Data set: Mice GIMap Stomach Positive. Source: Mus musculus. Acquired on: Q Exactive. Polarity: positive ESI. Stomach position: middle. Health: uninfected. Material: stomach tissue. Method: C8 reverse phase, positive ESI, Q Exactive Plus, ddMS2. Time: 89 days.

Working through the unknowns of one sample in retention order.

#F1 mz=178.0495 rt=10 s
79.0537	87	C6H7+
88.0213	166
104.0493	223	C7H6N+
105.0699	118
122.0599	155	C7H8NO+
132.0442	204	C8H6NO+
132.0804	435
136.0391	116	C7H6NO2+
136.0755	95
137.1065	88
150.0539	324	C8H8NO2+
150.0904	118
160.0389	425	C9H6NO2+
178.0486	999	precursor
Interpretation: The ion is C9H8NO3+. (p = 0.99)

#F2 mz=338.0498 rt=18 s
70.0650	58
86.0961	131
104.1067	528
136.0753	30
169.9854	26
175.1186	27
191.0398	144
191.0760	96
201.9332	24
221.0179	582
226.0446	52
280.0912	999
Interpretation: Small ions: 104.1067 C5H14NO+, 86.0961 C5H12N+, 70.0650 C4H8N+. Often a marker: 104.1067 (choline); isomers are possible.

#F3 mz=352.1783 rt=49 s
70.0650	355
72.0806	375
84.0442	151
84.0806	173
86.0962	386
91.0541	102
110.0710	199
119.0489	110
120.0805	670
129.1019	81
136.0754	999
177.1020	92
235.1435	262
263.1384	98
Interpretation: Small ions: 136.0754 C8H10NO+, 129.1019 C6H13N2O+, 120.0805 C8H10N+, 110.0710 C5H8N3+, 91.0541 C7H7+, 86.0962 C5H12N+, 84.0806 C5H10N+, 84.0442 C4H6NO+, 72.0806 C4H10N+, 70.0650 C4H8N+. Often a marker: 136.0754 (tyrosine immonium), 120.0805 (phenylalanine immonium), 110.0710 (histidine immonium); isomers are possible.

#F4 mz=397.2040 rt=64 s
60.0445	75	C2H6NO+
70.0650	347	C4H8N+
72.0806	162	C4H10N+
74.0598	82	C3H8NO+
84.0442	130	C4H6NO+
84.0806	179	C5H10N+
86.0961	161	C5H12N+
110.0710	153	C5H8N3+
120.0805	264	C8H10N+
121.0841	87
129.1022	137	C6H13N2O+
213.1234	96	C10H17N2O3+
353.1804	101
397.2070	999	precursor
Interpretation: Tentative composition C16H30N4NaO6+. (p = 0.62)

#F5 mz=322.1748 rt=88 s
56.0496	83	C3H6N+
70.0650	389	C4H8N+
72.0806	571	C4H10N+
84.0442	100	C4H6NO+
84.0806	141	C5H10N+
86.0962	318	C5H12N+
110.0710	272	C5H8N3+
113.0706	81	C5H9N2O+
116.0702	156	C5H10NO2+
120.0804	999	C8H10N+
129.1021	89	C6H13N2O+
219.1486	361	C13H19N2O+
247.1437	133	C14H19N2O2+
322.1742	187	precursor
Interpretation: Tentative composition C16H24N3O4+. (p = 0.72).
Structure candidates for C16H23N3O4 [M+H]+, most likely first: 0.15 Phe-Val-Gly, CC(C)C(NC(=O)C(N)Cc1ccccc1)C(=O)NCC(=O)O | 0.85 none of these

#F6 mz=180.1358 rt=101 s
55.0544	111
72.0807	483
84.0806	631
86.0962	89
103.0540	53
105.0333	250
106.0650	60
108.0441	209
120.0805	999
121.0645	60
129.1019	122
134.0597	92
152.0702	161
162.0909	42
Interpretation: Small ions: 120.0805 C8H10N+, 106.0650 C7H8N+, 86.0962 C5H12N+, 84.0806 C5H10N+, 72.0807 C4H10N+, 55.0544 C4H7+. Often a marker: 120.0805 (phenylalanine immonium), 84.0806 (lysine or pipecolate immonium); isomers are possible.

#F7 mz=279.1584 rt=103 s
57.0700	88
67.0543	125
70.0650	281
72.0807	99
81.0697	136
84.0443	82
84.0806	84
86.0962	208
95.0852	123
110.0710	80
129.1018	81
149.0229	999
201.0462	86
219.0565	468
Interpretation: Small ions: 129.1018 C6H13N2O+, 110.0710 C5H8N3+, 95.0852 C7H11+, 86.0962 C5H12N+, 84.0806 C5H10N+, 84.0443 C4H6NO+, 81.0697 C6H9+, 72.0807 C4H10N+, 70.0650 C4H8N+, 67.0543 C5H7+, 57.0700 C4H9+. Often a marker: 86.0962 (leucine or isoleucine immonium), 70.0650 (proline immonium); isomers are possible.

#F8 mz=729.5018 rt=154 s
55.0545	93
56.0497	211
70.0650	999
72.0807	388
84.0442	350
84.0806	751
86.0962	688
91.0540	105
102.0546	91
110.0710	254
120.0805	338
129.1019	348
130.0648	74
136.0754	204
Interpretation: Small ions: 136.0754 C8H10NO+, 130.0648 C9H8N+, 129.1019 C6H13N2O+, 120.0805 C8H10N+, 110.0710 C5H8N3+, 102.0546 C4H8NO2+, 91.0540 C7H7+, 86.0962 C5H12N+, 84.0806 C5H10N+, 84.0442 C4H6NO+, 72.0807 C4H10N+, 70.0650 C4H8N+, 56.0497 C3H6N+, 55.0545 C4H7+. Often a marker: 136.0754 (tyrosine immonium), 120.0805 (phenylalanine immonium), 110.0710 (histidine immonium); isomers are possible. Candidate ion formulas, none certain: C42H69N2O8+ (score 0.28, explains 95%).

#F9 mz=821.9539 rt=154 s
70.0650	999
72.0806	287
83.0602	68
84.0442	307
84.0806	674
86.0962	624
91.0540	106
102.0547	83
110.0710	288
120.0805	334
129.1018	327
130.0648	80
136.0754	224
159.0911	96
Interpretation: Small ions: 159.0911 C10H11N2+, 136.0754 C8H10NO+, 130.0648 C9H8N+, 129.1018 C6H13N2O+, 120.0805 C8H10N+, 110.0710 C5H8N3+, 102.0547 C4H8NO2+, 91.0540 C7H7+, 86.0962 C5H12N+, 84.0806 C5H10N+, 84.0442 C4H6NO+, 83.0602 C4H7N2+, 72.0806 C4H10N+, 70.0650 C4H8N+. Often a marker: 136.0754 (tyrosine immonium), 120.0805 (phenylalanine immonium), 110.0710 (histidine immonium); isomers are possible.

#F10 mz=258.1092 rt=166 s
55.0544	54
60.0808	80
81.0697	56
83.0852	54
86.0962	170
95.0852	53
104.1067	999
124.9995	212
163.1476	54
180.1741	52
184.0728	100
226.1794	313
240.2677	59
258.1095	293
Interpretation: Small ions: 104.1067 C5H14NO+, 95.0852 C7H11+, 86.0962 C5H12N+, 83.0852 C6H11+, 81.0697 C6H9+, 60.0808 C3H10N+, 55.0544 C4H7+. Often a marker: 104.1067 (choline); isomers are possible.

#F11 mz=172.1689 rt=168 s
55.0544	47	C4H7+
57.0700	107	C4H9+
72.0443	53	C3H6NO+
72.0807	67	C4H10N+
74.0600	78	C3H8NO+
84.0442	93
85.0475	60
88.0755	225	C4H10NO+
89.0707	49
102.0911	111	C5H12NO+
126.0911	85
130.9577	62
131.0530	49
172.1691	999	precursor
Interpretation: Ion C10H22NO+, likely [M+H]+ of C10H21NO; structure open. (p = 0.84).
Structure candidates for C10H21NO [M+H]+, most likely first: 0.23 Decanamide, CCCCCCCCCC(N)=O | 0.77 none of these

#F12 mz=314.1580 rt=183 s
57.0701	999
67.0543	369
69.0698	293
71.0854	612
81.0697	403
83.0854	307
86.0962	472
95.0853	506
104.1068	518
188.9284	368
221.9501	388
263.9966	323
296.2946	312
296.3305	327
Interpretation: Small ions: 104.1068 C5H14NO+, 95.0853 C7H11+, 86.0962 C5H12N+, 83.0854 C6H11+, 81.0697 C6H9+, 71.0854 C5H11+, 69.0698 C5H9+, 67.0543 C5H7+, 57.0701 C4H9+. Often a marker: 104.1068 (choline); isomers are possible. Candidate ion formulas, none certain: C15H24NO6+ (score 0.10, explains 68%).

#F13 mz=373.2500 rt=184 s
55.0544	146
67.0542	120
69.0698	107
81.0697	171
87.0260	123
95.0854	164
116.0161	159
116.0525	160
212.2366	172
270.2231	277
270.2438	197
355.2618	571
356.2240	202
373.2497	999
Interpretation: Losses from the precursor: NH3 to 356.2240. Small ions: 95.0854 C7H11+, 81.0697 C6H9+, 69.0698 C5H9+, 67.0542 C5H7+, 55.0544 C4H7+.

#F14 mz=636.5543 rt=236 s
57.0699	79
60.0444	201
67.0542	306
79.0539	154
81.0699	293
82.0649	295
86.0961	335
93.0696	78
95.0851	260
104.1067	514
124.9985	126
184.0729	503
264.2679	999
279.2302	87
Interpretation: Small ions: 104.1067 C5H14NO+, 95.0851 C7H11+, 93.0696 C7H9+, 86.0961 C5H12N+, 82.0649 C5H8N+, 81.0699 C6H9+, 79.0539 C6H7+, 67.0542 C5H7+, 60.0444 C2H6NO+, 57.0699 C4H9+. Often a marker: 104.1067 (choline); isomers are possible.

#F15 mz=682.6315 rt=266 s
55.0543	182	C4H7+
57.0700	132	C4H9+
60.0445	528	C2H6NO+
67.0541	165	C5H7+
69.0698	81	C5H9+
81.0696	193	C6H9+
82.0649	224	C5H8N+
93.0697	119	C7H9+
95.0851	80	C7H11+
252.2681	170	C17H34N+
264.2682	999	C18H34N+
280.2634	125	C18H34NO+
282.2787	228	C18H36NO+
664.6159	196
Interpretation: Tentative composition C42H84NO5+. (p = 0.68)

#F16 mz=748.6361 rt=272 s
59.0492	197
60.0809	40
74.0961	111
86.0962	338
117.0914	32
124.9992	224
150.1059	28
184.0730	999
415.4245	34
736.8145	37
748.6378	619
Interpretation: Small ions: 86.0962 C5H12N+, 74.0961 C4H12N+, 59.0492 C3H7O+.

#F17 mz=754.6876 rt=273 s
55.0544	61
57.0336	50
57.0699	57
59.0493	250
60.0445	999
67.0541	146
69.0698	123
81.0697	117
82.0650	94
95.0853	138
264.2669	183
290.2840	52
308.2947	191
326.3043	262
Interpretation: Candidate ion formulas, none certain: C46H92NO6+ (score 0.64, explains 100%). Under C46H92NO6+: main product ions: 326.3043 C20H40NO2+, 308.2947 C20H38NO+, 290.2840 C20H36N+, 264.2669 C18H34N+, 95.0853 C7H11+, 81.0697 C6H9+, 69.0698 C5H9+, 67.0541 C5H7+, 59.0493 C3H7O+, 57.0699 C4H9+, 57.0336 C3H5O+, 55.0544 C4H7+.

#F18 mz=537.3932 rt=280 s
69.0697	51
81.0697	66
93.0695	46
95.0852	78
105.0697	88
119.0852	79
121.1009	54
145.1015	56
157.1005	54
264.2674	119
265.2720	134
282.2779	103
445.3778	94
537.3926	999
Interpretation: Small ions: 157.1005 C12H13+, 121.1009 C9H13+, 119.0852 C9H11+, 105.0697 C8H9+, 95.0852 C7H11+, 93.0695 C7H9+, 81.0697 C6H9+, 69.0697 C5H9+.

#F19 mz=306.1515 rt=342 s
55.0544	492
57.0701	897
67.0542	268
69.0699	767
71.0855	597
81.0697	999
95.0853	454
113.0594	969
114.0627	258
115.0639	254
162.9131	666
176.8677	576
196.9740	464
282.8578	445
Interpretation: Small ions: 113.0594 C6H9O2+, 95.0853 C7H11+, 81.0697 C6H9+, 71.0855 C5H11+, 69.0699 C5H9+, 67.0542 C5H7+, 57.0701 C4H9+, 55.0544 C4H7+. Candidate ion formulas, none certain: C17H24NO2S+ (score 0.32, explains 56%).

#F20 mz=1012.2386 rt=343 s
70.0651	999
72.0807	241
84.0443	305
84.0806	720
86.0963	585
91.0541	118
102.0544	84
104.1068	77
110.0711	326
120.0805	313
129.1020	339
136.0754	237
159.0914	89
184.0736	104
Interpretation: Small ions: 159.0914 C10H11N2+, 136.0754 C8H10NO+, 129.1020 C6H13N2O+, 120.0805 C8H10N+, 110.0711 C5H8N3+, 104.1068 C5H14NO+, 102.0544 C4H8NO2+, 91.0541 C7H7+, 86.0963 C5H12N+, 84.0806 C5H10N+, 84.0443 C4H6NO+, 72.0807 C4H10N+, 70.0651 C4H8N+. Often a marker: 136.0754 (tyrosine immonium), 120.0805 (phenylalanine immonium), 110.0711 (histidine immonium); isomers are possible.

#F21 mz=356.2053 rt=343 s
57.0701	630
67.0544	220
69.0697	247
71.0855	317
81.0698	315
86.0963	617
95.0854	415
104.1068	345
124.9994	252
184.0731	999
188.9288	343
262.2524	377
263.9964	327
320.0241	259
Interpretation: Small ions: 104.1068 C5H14NO+, 95.0854 C7H11+, 86.0963 C5H12N+, 81.0698 C6H9+, 71.0855 C5H11+, 69.0697 C5H9+, 67.0544 C5H7+, 57.0701 C4H9+. Often a marker: 104.1068 (choline); isomers are possible. Candidate ion formulas, none certain: C18H30NO6+ (score 0.28, explains 68%).

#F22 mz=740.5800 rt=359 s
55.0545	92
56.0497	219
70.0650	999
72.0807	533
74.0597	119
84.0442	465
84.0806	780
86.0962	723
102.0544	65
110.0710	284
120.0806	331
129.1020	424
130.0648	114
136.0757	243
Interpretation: Small ions: 136.0757 C8H10NO+, 130.0648 C9H8N+, 129.1020 C6H13N2O+, 120.0806 C8H10N+, 110.0710 C5H8N3+, 102.0544 C4H8NO2+, 86.0962 C5H12N+, 84.0806 C5H10N+, 84.0442 C4H6NO+, 74.0597 C3H8NO+, 72.0807 C4H10N+, 70.0650 C4H8N+, 56.0497 C3H6N+, 55.0545 C4H7+. Often a marker: 136.0757 (tyrosine immonium), 120.0806 (phenylalanine immonium), 110.0710 (histidine immonium); isomers are possible.

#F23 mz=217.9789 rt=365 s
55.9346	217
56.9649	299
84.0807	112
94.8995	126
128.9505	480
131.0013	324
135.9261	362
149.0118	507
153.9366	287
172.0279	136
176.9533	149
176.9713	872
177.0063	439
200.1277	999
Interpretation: Reads as inorganic or metal-containing ion. This scan alone may not settle the call. (p = 0.78)
